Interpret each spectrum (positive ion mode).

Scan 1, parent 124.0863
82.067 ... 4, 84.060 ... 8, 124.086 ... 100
Ion formula probably C6H10N3+. This scan alone may not settle the call. Observed at 8.7 min.

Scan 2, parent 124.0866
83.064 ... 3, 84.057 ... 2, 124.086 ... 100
The ion is C6H10N3+. This scan alone may not settle the call. Observed at 8.7 min.

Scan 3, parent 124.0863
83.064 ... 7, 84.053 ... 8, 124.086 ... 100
The ion is C6H10N3+. This scan alone may not settle the call. Observed at 8.7 min.

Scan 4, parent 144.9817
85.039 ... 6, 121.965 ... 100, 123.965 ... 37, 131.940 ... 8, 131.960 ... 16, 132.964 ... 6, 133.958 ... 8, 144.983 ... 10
Likely inorganic or metal-containing ion. (p = 0.80). Observed at 8.8 min.

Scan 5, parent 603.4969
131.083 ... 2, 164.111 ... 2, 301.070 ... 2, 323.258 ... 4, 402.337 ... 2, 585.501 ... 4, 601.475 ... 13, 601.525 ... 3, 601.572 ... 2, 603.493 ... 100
Ion formula probably C38H67O5+. Observed at 8.8 min.

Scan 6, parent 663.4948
128.031 ... 11 "C3H7NNaO3+", 216.187 ... 4 "C16H24+•", 334.247 ... 7, 403.264 ... 6 "C19H40NaO7+", 421.272 ... 8, 422.271 ... 5, 439.283 ... 6, 576.458 ... 21, 577.467 ... 5, 663.494 ... 100 "C36H68N2NaO7+ (precursor)"
Ion formula probably C36H68N2NaO7+. This scan alone may not settle the call. (p = 0.81). Observed at 8.8 min.
Chance of each structure for C36H68N2O7 [M+Na]+: CC(C)CCCCCCCCCCCC(=O)OC(CCCCCCCCCCC(C)C)CC(=O)NCC(=O)NC(CO)C(=O)O 0.28; Topostin D (D640), CCCCCCCCCCCCCC(CC(=O)NCC(=O)NC(CO)C(=O)O)OC(=O)CCCCCCCCCCCC(C)C 0.10; something else 0.62

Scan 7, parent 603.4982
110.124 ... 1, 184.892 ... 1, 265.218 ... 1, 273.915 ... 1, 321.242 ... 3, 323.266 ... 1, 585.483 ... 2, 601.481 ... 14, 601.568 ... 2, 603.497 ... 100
The ion is C38H67O5+. Observed at 8.8 min.

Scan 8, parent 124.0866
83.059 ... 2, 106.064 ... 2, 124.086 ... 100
The ion is C6H10N3+. This scan alone may not settle the call. Observed at 8.9 min.

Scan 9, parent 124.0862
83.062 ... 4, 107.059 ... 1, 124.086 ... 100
The ion is C6H10N3+. This scan alone may not settle the call. Observed at 9.0 min.

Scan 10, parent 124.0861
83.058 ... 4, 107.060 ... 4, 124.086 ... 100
The ion is C6H10N3+. This scan alone may not settle the call. Observed at 9.0 min.

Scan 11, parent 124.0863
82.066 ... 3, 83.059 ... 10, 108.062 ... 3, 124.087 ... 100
The ion is C6H10N3+. This scan alone may not settle the call. Observed at 9.1 min.

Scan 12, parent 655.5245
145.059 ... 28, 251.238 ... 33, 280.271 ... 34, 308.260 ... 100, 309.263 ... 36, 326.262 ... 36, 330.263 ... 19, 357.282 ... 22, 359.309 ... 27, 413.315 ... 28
The ion is C37H71N2O7+. This scan alone may not settle the call. Observed at 9.1 min.

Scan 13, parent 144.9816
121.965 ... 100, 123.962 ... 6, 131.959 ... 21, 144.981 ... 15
Likely inorganic or metal-containing ion. (p = 0.80). Observed at 9.2 min.

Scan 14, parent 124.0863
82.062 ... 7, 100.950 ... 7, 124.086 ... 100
The ion is C6H10N3+. This scan alone may not settle the call. Observed at 9.2 min.

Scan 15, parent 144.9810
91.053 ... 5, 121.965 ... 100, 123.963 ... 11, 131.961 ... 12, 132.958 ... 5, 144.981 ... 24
Likely inorganic or metal-containing ion. (p = 0.80). Observed at 9.2 min.

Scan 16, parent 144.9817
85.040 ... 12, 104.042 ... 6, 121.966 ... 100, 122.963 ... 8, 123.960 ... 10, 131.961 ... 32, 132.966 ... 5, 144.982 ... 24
Likely inorganic or metal-containing ion. (p = 0.80). Observed at 9.2 min.

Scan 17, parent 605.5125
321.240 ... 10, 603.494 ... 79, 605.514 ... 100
Ion formula probably C37H70N2O2P+. This scan alone may not settle the call. Observed at 9.2 min.

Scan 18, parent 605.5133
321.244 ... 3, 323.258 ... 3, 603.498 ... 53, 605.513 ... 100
Ion formula probably C37H70N2O2P+. This scan alone may not settle the call. Observed at 9.2 min.

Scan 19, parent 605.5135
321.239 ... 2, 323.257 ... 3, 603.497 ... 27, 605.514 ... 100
Ion formula probably C37H70N2O2P+. This scan alone may not settle the call. Observed at 9.2 min.

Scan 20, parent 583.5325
81.068 ... 16, 95.083 ... 27, 97.101 ... 25 "C7H13+", 111.118 ... 17, 149.135 ... 14, 171.143 ... 15, 265.252 ... 92 "C18H33O+", 283.263 ... 100 "C18H35O2+", 284.270 ... 23, 529.506 ... 19
Ion C36H71O5+, likely [M+H]+ of C36H70O5; structure open. This scan alone may not settle the call. (p = 0.88). Observed at 9.2 min.

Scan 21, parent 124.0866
83.060 ... 14 "C4H7N2+ (loss of C2H3N)", 107.058 ... 4, 124.086 ... 100 "C6H10N3+ (precursor)"
The ion is C6H10N3+. This scan alone may not settle the call. (p = 0.98). Observed at 9.2 min.

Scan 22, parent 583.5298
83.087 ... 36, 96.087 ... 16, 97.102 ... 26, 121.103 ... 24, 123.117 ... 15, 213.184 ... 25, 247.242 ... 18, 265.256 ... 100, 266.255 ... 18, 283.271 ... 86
Ion formula probably C36H71O5+. Much of the strong signal is not assigned to this ion. Observed at 9.2 min.

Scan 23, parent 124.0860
83.061 ... 3 "C4H7N2+ (loss of C2H3N)", 116.974 ... 2, 124.087 ... 100 "C6H10N3+ (precursor)"
Ion formula probably C6H10N3+. This scan alone may not settle the call. (p = 0.81). Observed at 9.3 min.

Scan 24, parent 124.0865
83.060 ... 11 "C4H7N2+ (loss of C2H3N)", 106.069 ... 8, 124.086 ... 100 "C6H10N3+ (precursor)"
The ion is C6H10N3+. This scan alone may not settle the call. (p = 0.96). Observed at 9.3 min.

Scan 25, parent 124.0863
83.060 ... 13 "C4H7N2+ (loss of C2H3N)", 100.950 ... 6, 107.049 ... 4, 124.086 ... 100 "C6H10N3+ (precursor)"
Ion formula probably C6H10N3+. (p = 0.88). Observed at 9.4 min.

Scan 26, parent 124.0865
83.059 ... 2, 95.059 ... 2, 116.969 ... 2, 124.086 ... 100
The ion is C6H10N3+. This scan alone may not settle the call. Observed at 9.4 min.

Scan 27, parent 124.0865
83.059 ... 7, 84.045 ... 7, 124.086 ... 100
The ion is C6H10N3+. This scan alone may not settle the call. Observed at 9.5 min.

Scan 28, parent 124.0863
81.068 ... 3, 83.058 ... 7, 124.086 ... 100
Ion formula probably C6H10N3+. This scan alone may not settle the call. Observed at 9.5 min.

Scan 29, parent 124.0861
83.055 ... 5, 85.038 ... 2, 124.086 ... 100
The ion is C6H10N3+. This scan alone may not settle the call. Observed at 9.5 min.

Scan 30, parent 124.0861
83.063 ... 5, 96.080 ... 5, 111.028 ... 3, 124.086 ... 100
The ion is C6H10N3+. This scan alone may not settle the call. Observed at 9.6 min.

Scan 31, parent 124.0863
82.065 ... 3 "C5H8N+ (loss of CH2N2)", 83.055 ... 3, 124.088 ... 100 "C6H10N3+ (precursor)"
Ion C6H10N3+, likely [M+H]+ of C6H9N3; structure open. This scan alone may not settle the call. (p = 0.82). Observed at 9.6 min.
Chance of each structure for C6H9N3 [M+H]+: 2-amino-4,6-dimethylpyrimidine, Cc1cc(C)nc(N)n1 0.36; 2,5-dimethylpyrimidin-4-amine, Cc1ncc(C)c(N)n1 0.05; 2,4,6-trimethyl-1,3,5-triazine, Cc1nc(C)nc(C)n1 0.03; something else 0.56

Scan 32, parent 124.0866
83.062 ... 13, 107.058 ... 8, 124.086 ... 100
Ion formula probably C6H10N3+. This scan alone may not settle the call. Observed at 9.7 min.

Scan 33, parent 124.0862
83.059 ... 15 "C4H7N2+ (loss of C2H3N)", 107.059 ... 8, 124.086 ... 100 "C6H10N3+ (precursor)"
The ion is C6H10N3+. This scan alone may not settle the call. (p = 0.95). Observed at 9.7 min.

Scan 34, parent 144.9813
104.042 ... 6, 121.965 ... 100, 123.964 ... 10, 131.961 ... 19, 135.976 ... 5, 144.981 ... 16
Likely inorganic or metal-containing ion. (p = 0.80). Observed at 9.7 min.

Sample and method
Organism or sample type: Homo sapiens
MS platform: maXis
Extract: methanol-water (1:1)
Material: feces
Clinical group: liver cirrhosis
Method: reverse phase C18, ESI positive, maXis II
Dataset: twin study
